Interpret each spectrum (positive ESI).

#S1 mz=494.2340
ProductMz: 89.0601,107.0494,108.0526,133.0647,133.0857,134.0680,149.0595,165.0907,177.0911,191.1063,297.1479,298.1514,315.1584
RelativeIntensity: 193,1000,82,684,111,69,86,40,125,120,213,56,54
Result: Low-mass fragments fit 107.0494 C7H7O+, 89.0601 C4H9O2+. Commonly read as 89.0601 (polyethylene glycol unit), though other structures fit. Ranked ion formulas (unconfirmed): C20H36N3O11+ (score 0.09, explains 92%). Eluted at 2.9 min.

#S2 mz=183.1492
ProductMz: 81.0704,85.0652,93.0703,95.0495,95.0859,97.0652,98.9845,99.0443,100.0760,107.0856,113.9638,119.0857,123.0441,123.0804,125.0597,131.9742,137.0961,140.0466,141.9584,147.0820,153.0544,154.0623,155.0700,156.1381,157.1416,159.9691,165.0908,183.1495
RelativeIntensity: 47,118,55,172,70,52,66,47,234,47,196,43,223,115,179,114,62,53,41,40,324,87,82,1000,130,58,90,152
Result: Ion C10H19N2O+, likely [M+H]+ of C10H18N2O; structure open. Eluted at 3.0 min.
Peak formulas, by exact mass: 81.0704 C6H9+; 85.0652 C5H9O+; 93.0703 C7H9+; 95.0495 C6H7O+; 95.0859 C7H11+; 97.0652 C6H9O+; 100.0760 C5H10NO+; 107.0856 C8H11+; 119.0857 C9H11+; 123.0804 C8H11O+; 137.0961 C9H13O+; 156.1381 C9H18NO+; 183.1495 precursor

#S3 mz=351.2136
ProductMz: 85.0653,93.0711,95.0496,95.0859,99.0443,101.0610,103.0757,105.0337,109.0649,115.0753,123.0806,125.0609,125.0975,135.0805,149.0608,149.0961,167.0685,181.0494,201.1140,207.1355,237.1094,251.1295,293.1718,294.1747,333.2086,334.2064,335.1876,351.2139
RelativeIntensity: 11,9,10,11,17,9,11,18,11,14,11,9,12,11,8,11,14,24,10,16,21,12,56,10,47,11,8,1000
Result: Ion formula C18H32NaO5+; adduct and structure open. A better scan would help confirm this. Eluted at 3.0 min.

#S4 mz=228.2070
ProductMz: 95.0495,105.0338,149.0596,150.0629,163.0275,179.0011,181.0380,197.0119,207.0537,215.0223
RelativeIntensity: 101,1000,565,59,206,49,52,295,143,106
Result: Ion formula probably C12H26N3O+. A better scan would help confirm this. Much of the strong signal is not assigned to this ion. Eluted at 3.0 min.

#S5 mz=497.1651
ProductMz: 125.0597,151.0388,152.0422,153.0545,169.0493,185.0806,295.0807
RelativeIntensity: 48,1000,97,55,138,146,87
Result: Tentatively COc1cc(C(=O)OCC2OC(Oc3cc(OC)c(OC)c(OC)c3)C(O)C(O)C2O)ccc1O or a related isomer (C23H28O12, [M+H]+). Class: Tannins. Eluted at 3.0 min.
Peak formulas, by exact mass: 125.0597 C7H9O2+; 151.0388 C8H7O3+; 153.0545 C8H9O3+; 169.0493 C8H9O4+; 185.0806 C9H13O4+; 295.0807 C14H15O7+
Candidates for C23H28O12 [M+H]+, with the chance of each: COc1cc(C(=O)OCC2OC(Oc3cc(OC)c(OC)c(OC)c3)C(O)C(O)C2O)ccc1O 0.53; not listed 0.47

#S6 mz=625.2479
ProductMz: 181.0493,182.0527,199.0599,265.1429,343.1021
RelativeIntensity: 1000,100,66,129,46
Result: Tentatively COc1cc(C(=O)OCC2OC(OC3CC4(C)COC(C)(C3)C4(O)C=CC(C)=CC(=O)O)C(O)C(O)C2O)cc(OC)c1O or a related isomer (C30H40O14, [M+H]+). Eluted at 3.0 min.
Peak formulas, by exact mass: 181.0493 C9H9O4+; 199.0599 C9H11O5+; 265.1429 C15H21O4+; 343.1021 C15H19O9+
Candidates for C30H40O14 [M+H]+, with the chance of each: COc1cc(C(=O)OCC2OC(OC3CC4(C)COC(C)(C3)C4(O)C=CC(C)=CC(=O)O)C(O)C(O)C2O)cc(OC)c1O 0.64; not listed 0.36

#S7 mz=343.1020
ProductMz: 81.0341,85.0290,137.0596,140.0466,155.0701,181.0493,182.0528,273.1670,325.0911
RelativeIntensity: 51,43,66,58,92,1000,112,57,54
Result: Tentatively COc1cc(C(=O)OCC2OC(O)C(O)C(O)C2O)cc(OC)c1O or a related isomer (C15H20O10, [M+H-H2O]+). Eluted at 3.0 min.
Peak formulas, by exact mass: 81.0341 C5H5O+; 85.0290 C4H5O2+; 137.0596 C8H9O2+; 155.0701 C8H11O3+; 181.0493 C9H9O4+; 325.0911 C15H17O8+
Candidates for C15H20O10 [M+H-H2O]+, with the chance of each: COc1cc(C(=O)OCC2OC(O)C(O)C(O)C2O)cc(OC)c1O 0.58; Benzoic acid + 1O, 2MeO, O-Hex, COc1cc(C(=O)OC2OC(CO)C(O)C(O)C2O)cc(OC)c1O 0.04; not listed 0.38

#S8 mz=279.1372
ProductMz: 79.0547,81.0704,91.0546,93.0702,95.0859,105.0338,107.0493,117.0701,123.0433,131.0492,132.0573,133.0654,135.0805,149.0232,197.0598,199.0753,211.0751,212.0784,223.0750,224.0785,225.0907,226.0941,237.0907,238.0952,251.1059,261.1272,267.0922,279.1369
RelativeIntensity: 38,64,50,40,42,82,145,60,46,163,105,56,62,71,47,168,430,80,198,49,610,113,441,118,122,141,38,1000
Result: Ion C19H19O2+, likely [M+H]+ of C19H18O2; structure open. Eluted at 3.0 min.
Peak formulas, by exact mass: 79.0547 C6H7+; 81.0704 C6H9+; 91.0546 C7H7+; 93.0702 C7H9+; 95.0859 C7H11+; 105.0338 C7H5O+; 107.0493 C7H7O+; 117.0701 C9H9+; 123.0433 C7H7O2+; 131.0492 C9H7O+; 132.0573 C9H8O+•; 133.0654 C9H9O+; 135.0805 C9H11O+; 197.0598 C13H9O2+; 199.0753 C13H11O2+; 211.0751 C14H11O2+; 223.0750 C15H11O2+; 225.0907 C15H13O2+; 237.0907 C16H13O2+; 251.1059 C17H15O2+; 261.1272 C19H17O+; 279.1369 precursor
Candidates for C19H18O2 [M+H]+, with the chance of each: Oc1ccc2cc1-c1cc(ccc1O)CCC=CC=CC2 0.21; Oc1ccc2cc1Oc1ccc(cc1)CCC=CC=CC2 0.08; not listed 0.71

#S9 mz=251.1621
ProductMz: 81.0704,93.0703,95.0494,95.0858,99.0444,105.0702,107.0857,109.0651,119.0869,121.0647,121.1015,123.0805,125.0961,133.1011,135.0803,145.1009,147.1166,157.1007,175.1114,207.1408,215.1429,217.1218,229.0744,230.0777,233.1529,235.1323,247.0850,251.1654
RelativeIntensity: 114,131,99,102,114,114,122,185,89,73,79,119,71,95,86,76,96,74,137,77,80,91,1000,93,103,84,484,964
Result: Losses from the precursor: H2O to 233.1529. Low-mass fragments fit 147.1166 C11H15+, 145.1009 C11H13+, 99.0444 C5H7O2+, 95.0858 C7H11+, 81.0704 C6H9+. Eluted at 3.0 min.

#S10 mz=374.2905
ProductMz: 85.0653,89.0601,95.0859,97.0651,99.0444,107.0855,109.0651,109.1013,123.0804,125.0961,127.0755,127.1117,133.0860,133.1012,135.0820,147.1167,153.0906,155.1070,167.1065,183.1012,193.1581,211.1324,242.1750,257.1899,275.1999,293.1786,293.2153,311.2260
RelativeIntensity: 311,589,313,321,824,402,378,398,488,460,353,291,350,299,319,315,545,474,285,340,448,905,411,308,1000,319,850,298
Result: Ion formula probably C20H40NO5+. The call may need more than this one scan. Eluted at 3.0 min.
Peak formulas, by exact mass: 85.0653 C5H9O+; 95.0859 C7H11+; 97.0651 C6H9O+; 99.0444 C5H7O2+; 107.0855 C8H11+; 109.0651 C7H9O+; 109.1013 C8H13+; 123.0804 C8H11O+; 125.0961 C8H13O+; 127.0755 C7H11O2+; 127.1117 C8H15O+; 147.1167 C11H15+; 153.0906 C9H13O2+; 155.1070 C9H15O2+; 167.1065 C10H15O2+; 183.1012 C10H15O3+; 193.1581 C13H21O+; 242.1750 C13H24NO3+; 257.1899 C18H25O+; 275.1999 C18H27O2+

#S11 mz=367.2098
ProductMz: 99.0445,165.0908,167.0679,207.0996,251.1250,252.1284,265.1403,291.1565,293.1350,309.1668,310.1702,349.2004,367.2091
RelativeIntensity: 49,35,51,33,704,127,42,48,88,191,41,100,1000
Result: Ion formula probably C18H32NaO6+. This ion alone may not settle the call. Eluted at 3.0 min.
Peak formulas, by exact mass: 99.0445 C5H7O2+; 165.0908 C10H13O2+; 167.0679 C7H12NaO3+; 207.0996 C10H16NaO3+; 251.1250 C12H20NaO4+; 265.1403 C13H22NaO4+; 291.1565 C15H24NaO4+; 293.1350 C14H22NaO5+; 309.1668 C15H26NaO5+; 349.2004 C18H30NaO5+; 367.2091 precursor

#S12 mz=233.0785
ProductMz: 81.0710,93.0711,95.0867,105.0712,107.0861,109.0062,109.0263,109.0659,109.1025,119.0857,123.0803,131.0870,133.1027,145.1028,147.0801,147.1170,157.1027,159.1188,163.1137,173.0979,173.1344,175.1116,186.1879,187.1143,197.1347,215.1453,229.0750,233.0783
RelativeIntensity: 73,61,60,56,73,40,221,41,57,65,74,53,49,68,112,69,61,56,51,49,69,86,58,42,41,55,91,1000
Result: Ion formula probably C11H14NaO4+. A better scan would help confirm this. Eluted at 3.1 min.

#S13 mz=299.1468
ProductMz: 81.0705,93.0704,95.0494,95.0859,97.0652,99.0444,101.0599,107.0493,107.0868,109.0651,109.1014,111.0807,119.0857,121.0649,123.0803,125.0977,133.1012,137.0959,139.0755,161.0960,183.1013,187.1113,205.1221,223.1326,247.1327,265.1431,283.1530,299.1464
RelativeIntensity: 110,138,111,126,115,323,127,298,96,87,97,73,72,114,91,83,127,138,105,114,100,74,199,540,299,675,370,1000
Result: Low-mass fragments fit 121.0649 C8H9O+, 119.0857 C9H11+, 111.0807 C7H11O+, 109.1014 C8H13+, 109.0651 C7H9O+, 107.0493 C7H7O+, 101.0599 C5H9O2+, 99.0444 C5H7O2+, 97.0652 C6H9O+, 95.0859 C7H11+, 95.0494 C6H7O+, 93.0704 C7H9+, 81.0705 C6H9+. Eluted at 3.1 min.

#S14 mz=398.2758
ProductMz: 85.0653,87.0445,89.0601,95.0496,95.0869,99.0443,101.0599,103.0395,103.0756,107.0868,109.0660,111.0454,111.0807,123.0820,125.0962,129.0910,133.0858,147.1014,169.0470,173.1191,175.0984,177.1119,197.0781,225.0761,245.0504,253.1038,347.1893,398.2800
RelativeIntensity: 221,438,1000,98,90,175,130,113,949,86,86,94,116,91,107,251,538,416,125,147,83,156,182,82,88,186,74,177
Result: Ion formula probably C18H40NO8+. Eluted at 3.1 min.
Peak formulas, by exact mass: 85.0653 C5H9O+; 87.0445 C4H7O2+; 89.0601 C4H9O2+; 95.0496 C6H7O+; 99.0443 C5H7O2+; 101.0599 C5H9O2+; 103.0395 C4H7O3+; 103.0756 C5H11O2+; 111.0807 C7H11O+; 125.0962 C8H13O+; 129.0910 C7H13O2+; 147.1014 C7H15O3+; 173.1191 C12H15N+•; 177.1119 C8H17O4+
Candidates for C18H36O8 [M+NH4]+, with the chance of each: C=CCOCCOCCOCCOCCOCCOCCOCCOC 0.10; not listed 0.90

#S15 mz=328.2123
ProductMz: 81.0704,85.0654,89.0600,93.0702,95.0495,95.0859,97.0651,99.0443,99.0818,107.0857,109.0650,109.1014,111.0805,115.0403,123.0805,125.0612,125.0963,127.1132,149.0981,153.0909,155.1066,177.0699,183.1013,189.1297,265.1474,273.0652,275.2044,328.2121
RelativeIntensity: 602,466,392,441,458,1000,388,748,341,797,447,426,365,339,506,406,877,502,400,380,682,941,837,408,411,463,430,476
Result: Low-mass fragments fit 125.0963 C8H13O+, 123.0805 C8H11O+, 111.0805 C7H11O+, 109.1014 C8H13+, 109.0650 C7H9O+, 107.0857 C8H11+, 99.0443 C5H7O2+, 97.0651 C6H9O+, 95.0859 C7H11+, 95.0495 C6H7O+, 93.0702 C7H9+, 89.0600 C4H9O2+, 85.0654 C5H9O+, 81.0704 C6H9+. Commonly read as 89.0600 (polyethylene glycol unit), though other structures fit. Eluted at 3.1 min.

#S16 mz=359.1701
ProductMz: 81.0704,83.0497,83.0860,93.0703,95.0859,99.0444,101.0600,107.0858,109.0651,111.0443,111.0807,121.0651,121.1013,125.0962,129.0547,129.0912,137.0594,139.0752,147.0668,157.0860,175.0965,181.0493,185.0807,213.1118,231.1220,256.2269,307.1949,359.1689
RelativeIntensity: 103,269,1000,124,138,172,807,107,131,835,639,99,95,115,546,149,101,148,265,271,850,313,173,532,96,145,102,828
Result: Ion formula probably C17H27O8+. A better scan would help confirm this. Eluted at 3.1 min.
Peak formulas, by exact mass: 81.0704 C6H9+; 83.0497 C5H7O+; 83.0860 C6H11+; 93.0703 C7H9+; 95.0859 C7H11+; 99.0444 C5H7O2+; 101.0600 C5H9O2+; 107.0858 C8H11+; 109.0651 C7H9O+; 111.0443 C6H7O2+; 111.0807 C7H11O+; 121.0651 C8H9O+; 121.1013 C9H13+; 125.0962 C8H13O+; 129.0547 C6H9O3+; 129.0912 C7H13O2+; 137.0594 C8H9O2+; 139.0752 C8H11O2+; 157.0860 C8H13O3+; 175.0965 C8H15O4+; 181.0493 C9H9O4+; 185.0807 C9H13O4+; 213.1118 C11H17O4+; 231.1220 C11H19O5+; 359.1689 precursor

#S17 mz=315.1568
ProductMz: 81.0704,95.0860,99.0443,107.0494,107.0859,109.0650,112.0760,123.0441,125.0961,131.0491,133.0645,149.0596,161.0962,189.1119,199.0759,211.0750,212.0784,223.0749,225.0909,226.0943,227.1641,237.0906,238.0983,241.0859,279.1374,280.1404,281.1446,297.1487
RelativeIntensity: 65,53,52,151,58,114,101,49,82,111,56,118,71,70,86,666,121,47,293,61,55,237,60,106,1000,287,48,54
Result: Ion formula probably C19H23O4+. A better scan would help confirm this. Eluted at 3.1 min.
Peak formulas, by exact mass: 81.0704 C6H9+; 95.0860 C7H11+; 99.0443 C5H7O2+; 107.0494 C7H7O+; 107.0859 C8H11+; 109.0650 C7H9O+; 123.0441 C7H7O2+; 125.0961 C8H13O+; 131.0491 C9H7O+; 133.0645 C9H9O+; 149.0596 C9H9O2+; 161.0962 C11H13O+; 189.1119 C9H17O4+; 199.0759 C13H11O2+; 211.0750 C14H11O2+; 225.0909 C15H13O2+; 237.0906 C16H13O2+; 241.0859 C15H13O3+; 279.1374 C19H19O2+; 297.1487 C19H21O3+
Candidates for C19H22O4 [M+H]+, with the chance of each: Oc1ccc2cc1Oc1ccc(cc1)CCC(O)CC(O)CC2 0.14; not listed 0.86

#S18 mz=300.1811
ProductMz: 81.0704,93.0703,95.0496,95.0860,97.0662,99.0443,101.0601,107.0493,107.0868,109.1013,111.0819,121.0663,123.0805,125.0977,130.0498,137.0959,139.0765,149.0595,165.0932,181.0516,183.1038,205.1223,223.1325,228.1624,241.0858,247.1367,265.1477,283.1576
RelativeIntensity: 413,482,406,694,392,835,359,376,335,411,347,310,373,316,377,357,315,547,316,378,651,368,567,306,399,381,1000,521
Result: Ion formula C15H26NO5+; adduct and structure open. Eluted at 3.1 min.

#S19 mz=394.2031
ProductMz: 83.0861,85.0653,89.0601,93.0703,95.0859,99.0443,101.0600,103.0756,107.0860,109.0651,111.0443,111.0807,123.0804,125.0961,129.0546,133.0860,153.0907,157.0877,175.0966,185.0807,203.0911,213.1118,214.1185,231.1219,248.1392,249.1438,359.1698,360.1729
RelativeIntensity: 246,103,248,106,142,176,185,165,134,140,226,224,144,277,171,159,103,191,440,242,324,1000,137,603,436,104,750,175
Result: Low-mass fragments fit 111.0807 C7H11O+, 111.0443 C6H7O2+, 109.0651 C7H9O+, 107.0860 C8H11+, 103.0756 C5H11O2+, 101.0600 C5H9O2+, 99.0443 C5H7O2+, 95.0859 C7H11+, 93.0703 C7H9+, 89.0601 C4H9O2+, 85.0653 C5H9O+, 83.0861 C6H11+. Commonly read as 89.0601 (polyethylene glycol unit), though other structures fit. Eluted at 3.1 min.

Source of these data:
Listed for the study as a whole: Homo sapiens, environmental samples
MS platform: Orbitrap (Q-Exactive)
Preparation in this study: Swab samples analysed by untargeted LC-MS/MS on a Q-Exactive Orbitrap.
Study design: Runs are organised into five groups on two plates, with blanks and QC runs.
Material: swab
